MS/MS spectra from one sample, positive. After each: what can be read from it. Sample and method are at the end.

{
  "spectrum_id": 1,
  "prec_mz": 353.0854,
  "data": {"120.0796": 3, "127.0381": [3, "C6H7O3+"], "132.0480": 2, "149.0206": [33, "C6H6NaO3+"], "227.0531": [11, "C8H12NaO6+"], "353.0840": [100, "C14H18NaO9+ precursor"]}
}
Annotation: Ion formula probably C14H18NaO9+. Likely class: Organooxygen compounds. (p = 0.64). Elutes at 2.9 min.
Possible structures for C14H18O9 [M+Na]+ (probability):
  CC(=O)OCC1OC(Oc2c(C)occc2=O)C(O)C(O)C1O: 0.11
  CC(=O)OC1C(Oc2c(C)occc2=O)OC(CO)C(O)C1O (in silico): 0.10
  other: 0.79

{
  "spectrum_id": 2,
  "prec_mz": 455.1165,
  "data": {"149.0206": [13, "C6H6NaO3+"], "185.0429": [6, "C6H10NaO5+"], "267.0834": [6, "C11H16NaO6+"], "311.0748": [11, "C12H16NaO8+"], "329.0838": [31, "C12H18NaO9+"], "330.0863": 6, "393.1169": [8, "C17H22NaO9+ loss of CH2O3"], "395.0947": [13, "C16H20NaO10+ loss of C2H4O2"], "453.1392": 13, "455.1158": [100, "C18H24NaO12+ precursor"]}
}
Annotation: Tentatively Licoagroside B, Cc1occc(=O)c1OC1OC(COC(=O)CC(C)(O)CC(=O)O)C(O)C(O)C1O or a related isomer (C18H24O12, [M+Na]+). Likely class: Saccharolipids. (p = 0.69). Elutes at 3.1 min.
Possible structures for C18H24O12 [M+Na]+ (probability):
  Licoagroside B, Cc1occc(=O)c1OC1OC(COC(=O)CC(C)(O)CC(=O)O)C(O)C(O)C1O: 0.69
  other: 0.31

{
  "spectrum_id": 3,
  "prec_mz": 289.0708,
  "data": {"107.0496": [10, "C7H7O+"], "149.0235": [50, "C8H5O3+"], "153.0186": [16, "C7H5O4+"], "169.0659": 6, "197.0607": [7, "C13H9O2+ loss of C2H4O4"], "215.0700": [100, "C13H11O3+ loss of C2H2O3"], "216.0750": 12, "243.0645": [30, "C14H11O4+ loss of CH2O2"], "271.0607": [37, "C15H11O5+ loss of H2O"], "272.0640": 6}
}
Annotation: [M+H]+ of C15H12O6; best candidate, uncertain: Dihydrokaempferol, O=C1c2c(O)cc(O)cc2OC(c2ccc(O)cc2)C1O. Likely class: Flavonoids. (p = 0.54). Elutes at 3.1 min.
Possible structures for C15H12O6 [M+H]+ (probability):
  Dihydrokaempferol, O=C1c2c(O)cc(O)cc2OC(c2ccc(O)cc2)C1O: 0.54
  other: 0.46

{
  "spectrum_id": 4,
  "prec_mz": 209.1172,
  "data": {"91.0554": 30, "105.0705": [42, "C8H9+"], "107.0490": [35, "C7H7O+"], "107.0863": [49, "C8H11+"], "121.0656": [38, "C8H9O+ loss of C4H8O2"], "121.1012": [30, "C9H13+ loss of C3H4O3"], "131.0852": [75, "C10H11+ loss of C2H6O3"], "145.1006": [33, "C11H13+ loss of CH2O2 + H2O"], "147.0813": [28, "C10H11O+ loss of C2H6O2"], "149.0959": [100, "C10H13O+ loss of C2H4O2"]}
}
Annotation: Tentatively 12-hydroxyjasmonic acid, O=C(O)CC1CCC(=O)C1CC=CCCO or a related isomer (C12H18O4, [M+H-H2O]+). (p = 0.62). Elutes at 3.2 min.
Possible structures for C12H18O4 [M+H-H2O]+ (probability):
  12-hydroxyjasmonic acid, O=C(O)CC1CCC(=O)C1CC=CCCO: 0.22
  4'-hydroxyjasmonic acid, CC(O)C=CCC1C(=O)CCC1CC(=O)O: 0.06
  other: 0.72

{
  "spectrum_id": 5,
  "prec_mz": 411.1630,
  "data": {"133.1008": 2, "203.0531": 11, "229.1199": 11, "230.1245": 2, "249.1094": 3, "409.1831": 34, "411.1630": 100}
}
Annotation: Ion formula probably C18H28NaO9+. Elutes at 3.2 min.

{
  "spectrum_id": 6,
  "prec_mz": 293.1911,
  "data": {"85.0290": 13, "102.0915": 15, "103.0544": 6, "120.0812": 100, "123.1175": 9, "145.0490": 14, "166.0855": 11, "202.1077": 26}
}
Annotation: Fragments with one fitting formula: 123.1175 C9H15+, 103.0544 C8H7+, 102.0915 C5H12NO+, 85.0290 C4H5O2+. Elutes at 3.2 min.

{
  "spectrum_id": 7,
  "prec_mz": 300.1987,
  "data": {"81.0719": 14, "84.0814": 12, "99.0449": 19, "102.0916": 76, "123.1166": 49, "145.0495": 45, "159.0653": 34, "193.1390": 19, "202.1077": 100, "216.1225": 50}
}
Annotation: Reads as magnesium adduct ion (MgC12H31NO4Na+). (p = 0.56). Elutes at 3.5 min.

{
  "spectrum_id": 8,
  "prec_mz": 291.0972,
  "data": {"118.0637": 17, "130.0653": [60, "C9H8N+"], "132.0806": [35, "C9H10N+"], "142.0657": [14, "C10H8N+"], "146.0598": [26, "C9H8NO+"], "159.0911": [100, "C10H11N2+"], "170.0610": [31, "C11H8NO+"], "185.0697": 47, "188.0703": [37, "C11H10NO2+"], "227.0813": [19, "C13H11N2O2+ loss of CH2O2 + H2O"]}
}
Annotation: [M+H]+ of C14H14N2O5; best candidate, uncertain: Malonyltryptophan, O=C(O)CC(=O)NC(Cc1c[nH]c2ccccc12)C(=O)O. Likely class: Carboxylic acids and derivatives. (p = 0.66). Elutes at 3.6 min.
Possible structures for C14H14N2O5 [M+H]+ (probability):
  Malonyltryptophan, O=C(O)CC(=O)NC(Cc1c[nH]c2ccccc12)C(=O)O: 0.66
  other: 0.34

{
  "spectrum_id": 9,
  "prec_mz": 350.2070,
  "data": {"102.0908": [10, "C5H12NO+"], "123.1167": [21, "C9H15+"], "143.0929": 28, "145.0502": [51, "C6H9O4+"], "159.0644": [18, "C7H11O4+"], "202.1074": [100, "C9H16NO4+"], "216.1230": [24, "C10H18NO4+"], "271.1710": 13, "289.1847": 12, "324.2192": 11}
}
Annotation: Tentatively Ile-Ala-Phe, CCC(C)C(N)C(=O)NC(C)C(=O)NC(Cc1ccccc1)C(=O)O or a related isomer (C18H27N3O4, [M+H]+). A better scan would help confirm this. (p = 0.54). Elutes at 3.8 min.
Possible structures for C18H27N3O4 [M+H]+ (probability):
  Ile-Ala-Phe, CCC(C)C(N)C(=O)NC(C)C(=O)NC(Cc1ccccc1)C(=O)O: 0.54
  Leu-Ala-Phe, CC(C)CC(N)C(=O)NC(C)C(=O)NC(Cc1ccccc1)C(=O)O: 0.04
  other: 0.42

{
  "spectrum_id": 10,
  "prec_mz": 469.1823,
  "data": {"99.0443": [7, "C5H7O2+"], "175.0865": [8, "C10H11N2O+"], "191.0815": [100, "C10H11N2O2+"], "192.0827": 9, "289.1189": [15, "C15H17N2O4+"], "307.1290": [46, "C15H19N2O5+"], "325.1403": [41, "C15H21N2O6+"], "326.1454": 7, "433.1623": [10, "C21H25N2O8+ loss of 2 H2O"], "451.1697": [6, "C21H27N2O9+ loss of H2O"]}
}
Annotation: Ion formula probably C21H29N2O10+. (p = 0.85). Elutes at 3.8 min.

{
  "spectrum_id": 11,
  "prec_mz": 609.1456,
  "data": {"145.0285": [18, "C9H5O2+"], "177.0546": [100, "C10H9O3+"], "178.0581": 11, "181.0493": [18, "C9H9O4+"]}
}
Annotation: Ion formula probably C27H29O16+. (p = 0.73). Elutes at 4.0 min.

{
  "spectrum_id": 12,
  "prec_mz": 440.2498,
  "data": {"73.0293": [13, "C3H5O2+"], "85.0286": [11, "C4H5O2+"], "115.0394": [11, "C5H7O3+"], "119.0497": [13, "C8H7O+"], "133.0490": [12, "C5H9O4+"], "145.0482": 17, "147.0435": [100, "C9H7O2+"], "166.0858": [17, "C9H12NO2+"], "255.1551": 13, "333.0794": 11}
}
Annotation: Tentatively 1-Octen-3-yl primeveroside, C=CC(CCCCC)OC1OC(COC2OCC(O)C(O)C2O)C(O)C(O)C1O or a related isomer (C19H34O10, [M+NH4]+). (p = 0.59). Elutes at 4.3 min.
Possible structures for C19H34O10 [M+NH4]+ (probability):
  1-Octen-3-yl primeveroside, C=CC(CCCCC)OC1OC(COC2OCC(O)C(O)C2O)C(O)C(O)C1O: 0.24
  other: 0.76

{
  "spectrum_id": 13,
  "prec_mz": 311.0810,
  "data": {"92.0503": [18, "C6H6N+ (piece *c1ccc(N)cc1)"], "108.0448": [36, "C6H6NO+"], "154.0613": [11, "C6H8N3O2+ (piece *Nc1cc(OC)nc(OC)n1)"], "155.0684": 8, "156.0114": [39, "C6H6NO2S+ (piece *S(=O)(=O)c1ccc(N)cc1)"], "156.0769": [100, "C6H10N3O2+ (piece *Nc1cc(OC)nc(OC)n1)"], "173.0585": 7, "218.0229": [9, "C6H8N3O4S+ (piece *S(=O)(=O)Nc1cc(OC)nc(OC)n1)"], "245.1031": [12, "C12H13N4O2+ loss of H2O2S"], "311.0807": [21, "C12H15N4O4S+ precursor"]}
}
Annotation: Likely Sulfadimethoxine, COc1cc(NS(=O)(=O)c2ccc(N)cc2)nc(OC)n1 (C12H14N4O4S, [M+H]+). Likely class: Benzene and substituted derivatives. (p = 0.79). Elutes at 4.4 min.
Possible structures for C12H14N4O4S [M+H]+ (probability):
  Sulfadimethoxine, COc1cc(NS(=O)(=O)c2ccc(N)cc2)nc(OC)n1: 0.79
  sulphamoprine, COc1cc(OC)nc(NS(=O)(=O)c2ccc(N)cc2)n1: 0.09
  Sulfadoxine, COc1ncnc(NS(=O)(=O)c2ccc(N)cc2)c1OC: 0.05
  other: 0.07

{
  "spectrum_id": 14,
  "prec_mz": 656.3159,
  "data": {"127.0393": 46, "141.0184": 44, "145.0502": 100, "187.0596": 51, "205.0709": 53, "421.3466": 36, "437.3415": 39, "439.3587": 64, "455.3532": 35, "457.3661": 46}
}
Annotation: Fragments with one fitting formula: 141.0184 C6H5O4+, 127.0393 C6H7O3+. Elutes at 4.4 min.

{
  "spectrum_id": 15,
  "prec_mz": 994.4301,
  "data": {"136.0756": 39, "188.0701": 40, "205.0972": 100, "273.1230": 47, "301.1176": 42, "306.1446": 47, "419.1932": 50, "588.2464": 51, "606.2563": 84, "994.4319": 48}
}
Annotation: Fragments with one fitting formula: 136.0756 C8H10NO+. Possible markers: 136.0756 (tyrosine immonium). Elutes at 4.4 min.

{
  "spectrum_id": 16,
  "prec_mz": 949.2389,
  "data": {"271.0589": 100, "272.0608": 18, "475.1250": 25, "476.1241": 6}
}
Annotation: Ion formula C46H45O22+; adduct and structure open. Elutes at 4.5 min.

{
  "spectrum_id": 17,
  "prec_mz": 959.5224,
  "data": {"141.0191": [20, "C6H5O4+"], "421.3497": 27, "437.3428": [58, "C30H45O2+"], "438.3377": 24, "439.3575": [87, "C30H47O2+"], "440.3609": 26, "455.3536": [69, "C30H47O3+"], "456.3585": 19, "457.3671": [100, "C30H49O3+"], "458.3701": 33}
}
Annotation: Tentatively CC1OC(OC2C(OC3C(OC4CCC5(C)C(CCC6(C)C5CC=C5C7CC(C)(CO)CC(O)C7(C)CCC56C)C4(C)CO)OC(C(=O)O)C(O)C3O)OC(CO)C(O)C2O)C(O)C(O)C1O or a related isomer (C48H78O19, [M+H]+). (p = 0.52). Elutes at 4.6 min.
Possible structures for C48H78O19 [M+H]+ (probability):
  CC1OC(OC2C(OC3C(OC4CCC5(C)C(CCC6(C)C5CC=C5C7CC(C)(CO)CC(O)C7(C)CCC56C)C4(C)CO)OC(C(=O)O)C(O)C3O)OC(CO)C(O)C2O)C(O)C(O)C1O: 0.07
  soyasaponin A3, CC1OC(OC2C(OC3C(OC4CCC5(C)C(CCC6(C)C5CC=C5C7CC(C)(C)C(O)C(O)C7(C)CCC56C)C4(C)CO)OC(C(=O)O)C(O)C3O)OC(CO)C(O)C2O)C(O)C(O)C1O: 0.07
  other: 0.86

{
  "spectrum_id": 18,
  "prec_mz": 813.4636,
  "data": {"127.0399": [39, "C6H7O3+"], "141.0181": [52, "C6H5O4+"], "159.0286": [17, "C6H7O5+"], "163.0600": [20, "C6H11O5+"], "421.3464": [55, "C30H45O+"], "422.3503": 15, "439.3564": [100, "C30H47O2+"], "440.3586": 30, "457.3685": [99, "C30H49O3+"], "458.3721": 35}
}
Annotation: Tentatively Kudzusaponin SA1, CC1(C)CC2C3=CCC4C5(C)CCC(OC6OC(C(=O)O)C(O)C(O)C6OC6OC(CO)C(O)C(O)C6O)C(C)(CO)C5CCC4(C)C3(C)CCC2(C)C(O)C1O or a related isomer (C42H68O15, [M+H]+). (p = 0.52). Elutes at 4.7 min.
Possible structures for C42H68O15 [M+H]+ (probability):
  Kudzusaponin SA1, CC1(C)CC2C3=CCC4C5(C)CCC(OC6OC(C(=O)O)C(O)C(O)C6OC6OC(CO)C(O)C(O)C6O)C(C)(CO)C5CCC4(C)C3(C)CCC2(C)C(O)C1O: 0.35
  CC1(CO)CCC2(CO)C(O)CC3(C)C(=CCC4C5(C)CCC(OC6OC(C(=O)O)C(O)C(OC7OC(CO)C(O)C(O)C7O)C6O)C(C)(C)C5CCC43C)C2C1: 0.04
  CC1(CO)CC(O)C2(C)CCC3(C)C(=CCC4C5(C)CCC(OC6OC(C(=O)O)C(O)C(O)C6OC6OC(CO)C(O)C(O)C6O)C(C)(CO)C5CCC43C)C2C1: 0.04
  other: 0.57

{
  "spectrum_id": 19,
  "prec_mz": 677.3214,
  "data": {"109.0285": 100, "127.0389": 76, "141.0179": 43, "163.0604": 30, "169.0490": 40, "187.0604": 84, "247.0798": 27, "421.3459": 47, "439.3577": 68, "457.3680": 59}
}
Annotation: Fragments with one fitting formula: 163.0604 C6H11O5+, 127.0389 C6H7O3+, 109.0285 C6H5O2+. Possible markers: 163.0604 (hexose oxonium). Elutes at 4.8 min.

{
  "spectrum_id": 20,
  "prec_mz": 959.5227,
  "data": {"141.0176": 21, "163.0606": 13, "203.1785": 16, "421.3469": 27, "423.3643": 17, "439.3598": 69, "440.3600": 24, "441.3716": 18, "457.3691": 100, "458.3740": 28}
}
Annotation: Likely formula C48H78O19 ([M+H]+, ion C48H79O19+). Elutes at 4.8 min.

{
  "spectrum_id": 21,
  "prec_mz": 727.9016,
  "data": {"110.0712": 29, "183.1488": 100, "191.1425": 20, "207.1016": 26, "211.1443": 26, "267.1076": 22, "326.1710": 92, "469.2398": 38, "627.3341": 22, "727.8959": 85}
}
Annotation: Fragments with one fitting formula: 110.0712 C5H8N3+. Possible markers: 110.0712 (histidine immonium). Elutes at 4.9 min.

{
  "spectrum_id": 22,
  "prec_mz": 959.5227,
  "data": {"141.0179": [19, "C6H5O4+"], "147.0654": [15, "C6H11O4+"], "207.1743": [19, "C14H23O+"], "233.1899": [14, "C16H25O+"], "421.3471": [55, "C30H45O+"], "422.3503": 18, "439.3577": [100, "C30H47O2+"], "440.3615": 33, "457.3677": [66, "C30H49O3+"], "458.3718": 23}
}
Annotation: Tentatively CC1OC(OC2C(OC3C(OC4CCC5(C)C(CCC6(C)C5CC=C5C7CC(C)(CO)CC(O)C7(C)CCC56C)C4(C)CO)OC(C(=O)O)C(O)C3O)OC(CO)C(O)C2O)C(O)C(O)C1O or a related isomer (C48H78O19, [M+H]+). (p = 0.53). Elutes at 5.0 min.
Possible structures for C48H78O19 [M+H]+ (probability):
  CC1OC(OC2C(OC3C(OC4CCC5(C)C(CCC6(C)C5CC=C5C7CC(C)(CO)CC(O)C7(C)CCC56C)C4(C)CO)OC(C(=O)O)C(O)C3O)OC(CO)C(O)C2O)C(O)C(O)C1O: 0.26
  soyasaponin A3, CC1OC(OC2C(OC3C(OC4CCC5(C)C(CCC6(C)C5CC=C5C7CC(C)(C)C(O)C(O)C7(C)CCC56C)C4(C)CO)OC(C(=O)O)C(O)C3O)OC(CO)C(O)C2O)C(O)C(O)C1O: 0.11
  CC1OC(OC2C(OC3C(OC4CCC5(C)C(CCC6(C)C5CC=C5C7CC(C)(CO)C(C)C(O)C7(C)CCC56C)C4CO)OC(C(=O)O)C(O)C3O)OC(CO)C(O)C2O)C(O)C(O)C1O: 0.05
  other: 0.58

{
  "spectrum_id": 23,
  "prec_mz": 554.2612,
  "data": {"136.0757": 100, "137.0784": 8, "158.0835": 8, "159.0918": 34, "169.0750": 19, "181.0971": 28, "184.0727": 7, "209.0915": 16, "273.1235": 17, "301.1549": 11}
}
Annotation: Fragments with one fitting formula: 159.0918 C10H11N2+, 136.0757 C8H10NO+. Possible markers: 159.0918 (tryptophan immonium), 136.0757 (tyrosine immonium). Elutes at 5.0 min.

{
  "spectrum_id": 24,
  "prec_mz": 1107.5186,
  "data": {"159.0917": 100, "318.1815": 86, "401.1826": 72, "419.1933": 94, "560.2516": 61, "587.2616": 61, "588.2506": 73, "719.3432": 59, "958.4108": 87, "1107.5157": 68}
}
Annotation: Ion formula C50H84NaO25+; adduct and structure open. This ion alone may not settle the call. Elutes at 5.0 min.

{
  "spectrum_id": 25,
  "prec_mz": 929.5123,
  "data": {"141.0188": [27, "C6H5O4+"], "147.0657": [14, "C6H11O4+"], "159.0289": [12, "C6H7O5+"], "421.3469": [39, "C30H45O+"], "422.3518": 12, "423.3610": [27, "C30H47O+"], "439.3575": [100, "C30H47O2+"], "440.3607": 38, "457.3680": [67, "C30H49O3+"], "458.3721": 23}
}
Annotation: Likely formula C47H76O18 ([M+H]+, ion C47H77O18+). Likely class: Prenol lipids. (p = 0.98). Elutes at 5.0 min.
Possible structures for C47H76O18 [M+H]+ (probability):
  CC1OC(OC2C(OC3C(OC4CCC5(C)C(CCC6(C)C5CC=C5C7CC(C)(CO)CC(O)C7(C)CCC56C)C4(C)CO)OC(C(=O)O)C(O)C3O)OCC(O)C2O)C(O)C(O)C1O: 0.28
  CC1OC(OC2C(OC3C(OC4CCC5(C)C(CCC6(C)C5CC=C5C7CC(C)(C)C(O)C(O)C7(C)CCC56C)C4(C)CO)OC(C(=O)O)C(O)C3O)OCC(O)C2O)C(O)C(O)C1O: 0.03
  other: 0.69

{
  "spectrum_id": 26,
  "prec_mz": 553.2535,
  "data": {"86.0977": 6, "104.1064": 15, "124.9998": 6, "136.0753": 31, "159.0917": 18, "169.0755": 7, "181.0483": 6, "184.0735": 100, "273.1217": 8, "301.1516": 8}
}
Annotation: Fragments with one fitting formula: 159.0917 C10H11N2+, 104.1064 C5H14NO+. Possible markers: 159.0917 (tryptophan immonium), 104.1064 (choline). Elutes at 5.1 min.

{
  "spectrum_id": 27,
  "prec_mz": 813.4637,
  "data": {"141.0179": [51, "C6H5O4+"], "163.0600": [18, "C6H11O5+"], "261.1845": [17, "C17H25O2+"], "419.3314": [27, "C30H43O+"], "437.3414": [100, "C30H45O2+"], "438.3455": 36, "439.3568": [31, "C30H47O2+"], "455.3517": [68, "C30H47O3+"], "456.3562": 27, "457.3680": [25, "C30H49O3+"]}
}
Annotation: Tentatively Kudzusaponin SA1, CC1(C)CC2C3=CCC4C5(C)CCC(OC6OC(C(=O)O)C(O)C(O)C6OC6OC(CO)C(O)C(O)C6O)C(C)(CO)C5CCC4(C)C3(C)CCC2(C)C(O)C1O or a related isomer (C42H68O15, [M+H]+). (p = 0.51). Elutes at 5.3 min.
Possible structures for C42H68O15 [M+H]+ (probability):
  Kudzusaponin SA1, CC1(C)CC2C3=CCC4C5(C)CCC(OC6OC(C(=O)O)C(O)C(O)C6OC6OC(CO)C(O)C(O)C6O)C(C)(CO)C5CCC4(C)C3(C)CCC2(C)C(O)C1O: 0.13
  CC1(CO)CCC2(CO)C(O)CC3(C)C(=CCC4C5(C)CCC(OC6OC(C(=O)O)C(O)C(OC7OC(CO)C(O)C(O)C7O)C6O)C(C)(C)C5CCC43C)C2C1: 0.08
  other: 0.79

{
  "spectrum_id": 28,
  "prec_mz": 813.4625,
  "data": {"141.0187": [64, "C6H5O4+"], "163.0608": [24, "C6H11O5+"], "421.3454": [45, "C30H45O+"], "422.3495": 20, "437.3409": [29, "C30H45O2+"], "439.3581": [100, "C30H47O2+"], "440.3596": 38, "455.3503": [20, "C30H47O3+"], "457.3679": [89, "C30H49O3+"], "458.3713": 38}
}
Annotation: Tentatively Kudzusaponin SA1, CC1(C)CC2C3=CCC4C5(C)CCC(OC6OC(C(=O)O)C(O)C(O)C6OC6OC(CO)C(O)C(O)C6O)C(C)(CO)C5CCC4(C)C3(C)CCC2(C)C(O)C1O or a related isomer (C42H68O15, [M+H]+). (p = 0.52). Elutes at 5.3 min.
Possible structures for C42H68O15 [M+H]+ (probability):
  Kudzusaponin SA1, CC1(C)CC2C3=CCC4C5(C)CCC(OC6OC(C(=O)O)C(O)C(O)C6OC6OC(CO)C(O)C(O)C6O)C(C)(CO)C5CCC4(C)C3(C)CCC2(C)C(O)C1O: 0.35
  CC1(CO)CCC2(CO)C(O)CC3(C)C(=CCC4C5(C)CCC(OC6OC(C(=O)O)C(O)C(OC7OC(CO)C(O)C(O)C7O)C6O)C(C)(C)C5CCC43C)C2C1: 0.04
  CC1(CO)CC(O)C2(C)CCC3(C)C(=CCC4C5(C)CCC(OC6OC(C(=O)O)C(O)C(O)C6OC6OC(CO)C(O)C(O)C6O)C(C)(CO)C5CCC43C)C2C1: 0.04
  other: 0.57

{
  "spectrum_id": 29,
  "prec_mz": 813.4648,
  "data": {"141.0186": [42, "C6H5O4+"], "159.0292": [18, "C6H7O5+"], "163.0602": [24, "C6H11O5+"], "219.1743": [14, "C15H23O+"], "421.3465": [50, "C30H45O+"], "422.3486": 13, "439.3572": [90, "C30H47O2+"], "440.3598": 33, "457.3686": [100, "C30H49O3+"], "458.3716": 33}
}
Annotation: Tentatively Kudzusaponin SA1, CC1(C)CC2C3=CCC4C5(C)CCC(OC6OC(C(=O)O)C(O)C(O)C6OC6OC(CO)C(O)C(O)C6O)C(C)(CO)C5CCC4(C)C3(C)CCC2(C)C(O)C1O or a related isomer (C42H68O15, [M+H]+). (p = 0.52). Elutes at 5.3 min.
Possible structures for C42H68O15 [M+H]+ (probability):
  Kudzusaponin SA1, CC1(C)CC2C3=CCC4C5(C)CCC(OC6OC(C(=O)O)C(O)C(O)C6OC6OC(CO)C(O)C(O)C6O)C(C)(CO)C5CCC4(C)C3(C)CCC2(C)C(O)C1O: 0.35
  CC1(CO)CCC2(CO)C(O)CC3(C)C(=CCC4C5(C)CCC(OC6OC(C(=O)O)C(O)C(OC7OC(CO)C(O)C(O)C7O)C6O)C(C)(C)C5CCC43C)C2C1: 0.04
  CC1(CO)CC(O)C2(C)CCC3(C)C(=CCC4C5(C)CCC(OC6OC(C(=O)O)C(O)C(O)C6OC6OC(CO)C(O)C(O)C6O)C(C)(CO)C5CCC43C)C2C1: 0.04
  other: 0.57

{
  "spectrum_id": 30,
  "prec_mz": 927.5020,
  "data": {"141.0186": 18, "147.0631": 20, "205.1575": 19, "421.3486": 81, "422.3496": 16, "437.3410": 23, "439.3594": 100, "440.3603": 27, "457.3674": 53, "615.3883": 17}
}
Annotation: Fragments with one fitting formula: 141.0186 C6H5O4+. Elutes at 5.4 min.

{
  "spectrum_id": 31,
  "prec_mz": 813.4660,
  "data": {"141.0166": 38, "159.0298": [17, "C6H7O5+"], "163.0609": [20, "C6H11O5+"], "399.3231": 18, "421.3464": [67, "C30H45O+"], "422.3473": 20, "439.3565": [86, "C30H47O2+"], "440.3624": 44, "457.3674": [100, "C30H49O3+"], "458.3739": [46, "C30H50O3+•"]}
}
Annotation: Tentatively Kudzusaponin SA1, CC1(C)CC2C3=CCC4C5(C)CCC(OC6OC(C(=O)O)C(O)C(O)C6OC6OC(CO)C(O)C(O)C6O)C(C)(CO)C5CCC4(C)C3(C)CCC2(C)C(O)C1O or a related isomer (C42H68O15, [M+H]+). (p = 0.52). Elutes at 5.4 min.
Possible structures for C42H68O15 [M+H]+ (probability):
  Kudzusaponin SA1, CC1(C)CC2C3=CCC4C5(C)CCC(OC6OC(C(=O)O)C(O)C(O)C6OC6OC(CO)C(O)C(O)C6O)C(C)(CO)C5CCC4(C)C3(C)CCC2(C)C(O)C1O: 0.35
  CC1(CO)CCC2(CO)C(O)CC3(C)C(=CCC4C5(C)CCC(OC6OC(C(=O)O)C(O)C(OC7OC(CO)C(O)C(O)C7O)C6O)C(C)(C)C5CCC43C)C2C1: 0.04
  CC1(CO)CC(O)C2(C)CCC3(C)C(=CCC4C5(C)CCC(OC6OC(C(=O)O)C(O)C(O)C6OC6OC(CO)C(O)C(O)C6O)C(C)(CO)C5CCC43C)C2C1: 0.04
  other: 0.57

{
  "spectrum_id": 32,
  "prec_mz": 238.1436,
  "data": {"109.0650": [12, "C7H9O+"], "119.0871": 7, "136.1122": [25, "C9H14N+"], "137.0972": 7, "148.0753": [24, "C9H10NO+ loss of C4H10O2"], "149.0816": 4, "162.0930": 4, "178.1226": [100, "C11H16NO+ loss of C2H4O2"], "179.1244": 9, "238.1435": [12, "C13H20NO3+ precursor"]}
}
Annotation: Likely formula C13H19NO3 ([M+H]+, ion C13H20NO3+). (p = 0.86). Elutes at 5.4 min.

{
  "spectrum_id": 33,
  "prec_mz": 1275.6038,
  "data": {"109.0288": [29, "C6H5O2+"], "169.0495": [100, "C8H9O4+"], "211.0598": [11, "C10H11O5+"], "271.0809": [22, "C12H15O7+"], "331.1022": [93, "C14H19O9+"], "332.1060": 15, "421.3467": [17, "C30H45O+"], "439.3573": [27, "C30H47O2+"], "440.3608": 9, "457.3679": [20, "C30H49O3+"]}
}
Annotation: [M+H]+ of C61H94O28; probably Soyasaponin Af, CC(=O)OCC1OC(OC2C(O)COC(OC3C(O)C(C)(C)CC4C5=CCC6C7(C)CCC(OC8OC(C(=O)O)C(O)C(O)C8OC8OC(CO)C(O)C(O)C8O)C(C)(CO)C7CCC6(C)C5(C)CCC43C)C2O)C(OC(C)=O)C(OC(C)=O)C1OC(C)=O or a near isomer. Likely class: Organooxygen compounds. (p = 0.78). Elutes at 5.5 min.
Possible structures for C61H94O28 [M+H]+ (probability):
  Soyasaponin Af, CC(=O)OCC1OC(OC2C(O)COC(OC3C(O)C(C)(C)CC4C5=CCC6C7(C)CCC(OC8OC(C(=O)O)C(O)C(O)C8OC8OC(CO)C(O)C(O)C8O)C(C)(CO)C7CCC6(C)C5(C)CCC43C)C2O)C(OC(C)=O)C(OC(C)=O)C1OC(C)=O: 0.78
  other: 0.22

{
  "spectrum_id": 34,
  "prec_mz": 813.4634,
  "data": {"141.0186": [74, "C6H5O4+"], "145.0479": 16, "159.0289": [19, "C6H7O5+"], "163.0618": 30, "203.1778": 18, "421.3467": [53, "C30H45O+"], "439.3568": [100, "C30H47O2+"], "440.3613": 38, "457.3674": [97, "C30H49O3+"], "458.3727": 47}
}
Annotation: Tentatively Kudzusaponin SA1, CC1(C)CC2C3=CCC4C5(C)CCC(OC6OC(C(=O)O)C(O)C(O)C6OC6OC(CO)C(O)C(O)C6O)C(C)(CO)C5CCC4(C)C3(C)CCC2(C)C(O)C1O or a related isomer (C42H68O15, [M+H]+). (p = 0.52). Elutes at 5.6 min.
Possible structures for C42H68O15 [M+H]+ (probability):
  Kudzusaponin SA1, CC1(C)CC2C3=CCC4C5(C)CCC(OC6OC(C(=O)O)C(O)C(O)C6OC6OC(CO)C(O)C(O)C6O)C(C)(CO)C5CCC4(C)C3(C)CCC2(C)C(O)C1O: 0.35
  CC1(CO)CCC2(CO)C(O)CC3(C)C(=CCC4C5(C)CCC(OC6OC(C(=O)O)C(O)C(OC7OC(CO)C(O)C(O)C7O)C6O)C(C)(C)C5CCC43C)C2C1: 0.04
  CC1(CO)CC(O)C2(C)CCC3(C)C(=CCC4C5(C)CCC(OC6OC(C(=O)O)C(O)C(O)C6OC6OC(CO)C(O)C(O)C6O)C(C)(CO)C5CCC43C)C2C1: 0.04
  other: 0.57

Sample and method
Source given for the study: food metagenome
Instrument: maXis
Extract: ethanol-water
Material: beverage
Method: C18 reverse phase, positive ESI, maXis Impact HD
Dataset: GFOP - Food - Plate1-26;28
MassIVE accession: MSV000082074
